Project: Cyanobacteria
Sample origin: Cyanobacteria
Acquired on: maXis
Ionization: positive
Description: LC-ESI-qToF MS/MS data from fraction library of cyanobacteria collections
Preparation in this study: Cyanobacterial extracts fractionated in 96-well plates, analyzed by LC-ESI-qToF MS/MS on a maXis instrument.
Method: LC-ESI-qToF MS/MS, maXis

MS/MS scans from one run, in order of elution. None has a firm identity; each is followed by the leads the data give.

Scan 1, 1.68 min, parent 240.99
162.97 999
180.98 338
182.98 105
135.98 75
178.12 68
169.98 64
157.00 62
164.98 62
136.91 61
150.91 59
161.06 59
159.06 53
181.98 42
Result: Likely inorganic or metal-containing ion. This scan alone may not settle the call.

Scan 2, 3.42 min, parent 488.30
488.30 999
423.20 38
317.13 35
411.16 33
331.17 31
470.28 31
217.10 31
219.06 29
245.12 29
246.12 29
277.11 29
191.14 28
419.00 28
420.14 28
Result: Tentative composition C26H43NNaO6+. This scan alone may not settle the call.

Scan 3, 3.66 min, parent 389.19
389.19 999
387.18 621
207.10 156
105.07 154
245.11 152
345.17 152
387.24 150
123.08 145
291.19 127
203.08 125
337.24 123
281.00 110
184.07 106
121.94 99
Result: Tentative composition C20H30NaO6+.

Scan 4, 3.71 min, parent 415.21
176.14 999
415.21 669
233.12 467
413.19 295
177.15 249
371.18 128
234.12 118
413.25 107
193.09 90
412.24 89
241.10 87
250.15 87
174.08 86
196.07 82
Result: Tentative composition C24H31O6+. This scan alone may not settle the call.

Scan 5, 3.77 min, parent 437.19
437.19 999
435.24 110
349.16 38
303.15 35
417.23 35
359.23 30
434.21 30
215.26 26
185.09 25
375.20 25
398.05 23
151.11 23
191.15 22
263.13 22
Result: Tentative composition C24H30NaO6+. This ion alone may not settle the call.

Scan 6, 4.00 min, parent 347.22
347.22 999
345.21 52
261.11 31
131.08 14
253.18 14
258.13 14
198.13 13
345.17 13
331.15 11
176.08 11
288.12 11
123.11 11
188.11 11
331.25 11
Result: Tentative composition C16H31N2O6+. This spectrum alone may not be enough to confirm it.

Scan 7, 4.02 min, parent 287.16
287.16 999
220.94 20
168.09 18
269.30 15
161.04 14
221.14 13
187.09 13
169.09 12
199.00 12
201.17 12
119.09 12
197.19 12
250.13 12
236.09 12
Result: Tentative composition C18H23O3+. This scan alone may not settle the call.

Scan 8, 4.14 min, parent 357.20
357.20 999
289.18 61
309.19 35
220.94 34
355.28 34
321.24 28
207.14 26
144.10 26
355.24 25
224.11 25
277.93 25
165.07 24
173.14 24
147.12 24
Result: Tentative composition C20H30NaO4+. This ion alone may not settle the call.

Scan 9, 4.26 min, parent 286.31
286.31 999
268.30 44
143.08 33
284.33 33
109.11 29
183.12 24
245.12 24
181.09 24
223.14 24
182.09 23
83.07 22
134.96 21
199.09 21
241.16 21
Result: Tentative composition C18H40NO+.

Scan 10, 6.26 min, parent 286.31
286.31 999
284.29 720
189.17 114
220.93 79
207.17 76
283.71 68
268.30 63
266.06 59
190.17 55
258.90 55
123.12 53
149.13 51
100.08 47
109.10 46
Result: Tentative composition C18H40NO+. This scan alone may not settle the call.

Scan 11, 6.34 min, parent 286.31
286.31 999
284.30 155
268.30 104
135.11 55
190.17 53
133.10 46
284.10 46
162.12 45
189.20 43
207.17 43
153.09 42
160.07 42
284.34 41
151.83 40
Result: Tentative composition C18H40NO+.

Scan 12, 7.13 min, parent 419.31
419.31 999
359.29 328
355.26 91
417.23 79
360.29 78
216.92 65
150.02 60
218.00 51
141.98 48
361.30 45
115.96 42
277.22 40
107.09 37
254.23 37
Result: Tentative composition C24H44NaO4+.

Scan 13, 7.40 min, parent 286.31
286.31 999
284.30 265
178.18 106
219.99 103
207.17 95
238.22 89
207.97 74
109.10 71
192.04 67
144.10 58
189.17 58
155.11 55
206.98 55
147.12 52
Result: Tentative composition C18H40NO+. This scan alone may not settle the call.

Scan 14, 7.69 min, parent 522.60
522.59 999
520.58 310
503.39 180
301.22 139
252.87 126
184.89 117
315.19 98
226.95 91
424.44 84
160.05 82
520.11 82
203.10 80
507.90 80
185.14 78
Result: Tentative composition C36H76N+.

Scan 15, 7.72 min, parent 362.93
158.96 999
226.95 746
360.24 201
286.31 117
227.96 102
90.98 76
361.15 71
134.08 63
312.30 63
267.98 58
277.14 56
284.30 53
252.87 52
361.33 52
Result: Likely inorganic or metal-containing ion.

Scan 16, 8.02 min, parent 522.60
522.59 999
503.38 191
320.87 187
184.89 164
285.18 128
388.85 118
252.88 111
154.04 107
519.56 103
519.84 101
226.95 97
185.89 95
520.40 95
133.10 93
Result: Tentative composition C36H76N+. This scan alone may not settle the call.

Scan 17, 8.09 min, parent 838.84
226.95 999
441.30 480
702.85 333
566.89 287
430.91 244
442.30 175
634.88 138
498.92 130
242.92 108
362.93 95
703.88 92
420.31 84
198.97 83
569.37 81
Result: Reads as salt cluster ion (C12H8O20F6Na11+). This scan alone may not settle the call.

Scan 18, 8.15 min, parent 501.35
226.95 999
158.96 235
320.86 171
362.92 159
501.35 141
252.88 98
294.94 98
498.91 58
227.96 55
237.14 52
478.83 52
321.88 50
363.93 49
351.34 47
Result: Tentative composition C26H49N2O7+. This ion alone may not settle the call.

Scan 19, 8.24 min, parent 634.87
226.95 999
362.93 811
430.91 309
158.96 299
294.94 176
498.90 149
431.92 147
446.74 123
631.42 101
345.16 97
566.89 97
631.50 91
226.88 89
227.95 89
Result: Likely inorganic or metal-containing ion.

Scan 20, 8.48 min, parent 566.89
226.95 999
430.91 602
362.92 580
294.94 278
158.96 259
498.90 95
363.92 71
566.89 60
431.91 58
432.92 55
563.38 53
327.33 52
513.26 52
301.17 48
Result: Likely inorganic or metal-containing ion.

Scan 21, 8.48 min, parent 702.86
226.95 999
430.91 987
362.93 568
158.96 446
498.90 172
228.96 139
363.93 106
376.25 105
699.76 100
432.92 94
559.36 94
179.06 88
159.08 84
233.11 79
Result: Reads as salt cluster ion (C10H6O16F6Na9+).

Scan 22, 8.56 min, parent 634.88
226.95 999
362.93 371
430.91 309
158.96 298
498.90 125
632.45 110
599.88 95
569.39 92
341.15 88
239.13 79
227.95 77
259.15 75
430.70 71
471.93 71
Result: Likely inorganic or metal-containing ion.

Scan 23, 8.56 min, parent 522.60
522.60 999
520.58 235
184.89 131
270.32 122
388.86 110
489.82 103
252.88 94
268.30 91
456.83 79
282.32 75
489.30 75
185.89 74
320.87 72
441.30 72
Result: Tentative composition C36H76N+.

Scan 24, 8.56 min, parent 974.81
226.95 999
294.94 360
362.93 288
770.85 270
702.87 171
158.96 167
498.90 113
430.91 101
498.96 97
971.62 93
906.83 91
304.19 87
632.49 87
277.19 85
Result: Tentative composition C63H108NO6+. This scan alone may not settle the call.

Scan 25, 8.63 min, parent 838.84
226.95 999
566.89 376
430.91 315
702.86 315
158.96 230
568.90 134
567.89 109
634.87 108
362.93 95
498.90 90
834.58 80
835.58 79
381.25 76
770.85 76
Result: Reads as salt cluster ion (C12H8O20F6Na11+).

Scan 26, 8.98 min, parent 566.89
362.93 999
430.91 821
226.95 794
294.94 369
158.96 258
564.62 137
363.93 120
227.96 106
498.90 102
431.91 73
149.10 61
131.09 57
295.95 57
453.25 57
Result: Likely inorganic or metal-containing ion.

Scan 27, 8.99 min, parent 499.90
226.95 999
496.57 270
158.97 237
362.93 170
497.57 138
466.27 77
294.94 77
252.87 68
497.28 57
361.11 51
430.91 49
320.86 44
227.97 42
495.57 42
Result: Likely inorganic or metal-containing ion.

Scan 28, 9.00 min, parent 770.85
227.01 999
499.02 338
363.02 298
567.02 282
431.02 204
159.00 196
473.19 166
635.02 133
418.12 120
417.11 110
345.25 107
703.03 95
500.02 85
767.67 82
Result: Reads as salt cluster ion (C11H7O18F6Na10+). This scan alone may not settle the call.

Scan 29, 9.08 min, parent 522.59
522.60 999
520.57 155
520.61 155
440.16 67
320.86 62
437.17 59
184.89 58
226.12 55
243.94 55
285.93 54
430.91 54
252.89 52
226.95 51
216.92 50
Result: Tentative composition C36H76N+. This scan alone may not settle the call.
